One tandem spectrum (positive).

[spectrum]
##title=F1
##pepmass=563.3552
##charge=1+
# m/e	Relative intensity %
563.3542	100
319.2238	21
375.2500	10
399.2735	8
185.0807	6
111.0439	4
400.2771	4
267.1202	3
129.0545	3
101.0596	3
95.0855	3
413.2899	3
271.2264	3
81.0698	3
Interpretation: Best ion formula, uncertain: C30H52NaO8+. Estimated probability 0.69. tR 7.4 min.
Peak assignments: m/z 81.0698 C6H9+; m/z 95.0855 C7H11+; m/z 101.0596 C5H9O2+; m/z 111.0439 C6H7O2+; m/z 129.0545 C6H9O3+; m/z 185.0807 C9H13O4+; m/z 267.1202 C12H20NaO5+; m/z 271.2264 C16H31O3+; m/z 319.2238 C18H32NaO3+; m/z 375.2500 C21H36NaO4+; m/z 399.2735 C22H39O6+; m/z 413.2899 C23H41O6+; m/z 563.3542 C30H52NaO8+ precursor

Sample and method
Source given for the study: built environment
MS platform: Q Exactive
Preparation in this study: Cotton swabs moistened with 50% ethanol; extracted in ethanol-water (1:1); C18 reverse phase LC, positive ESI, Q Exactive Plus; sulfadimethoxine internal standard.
Material: metal surface swab
Surface location: stair_handrail
Setting: office building
Method: C18 positive ESI Q Exactive Plus
Extract: 50% ethanol
Data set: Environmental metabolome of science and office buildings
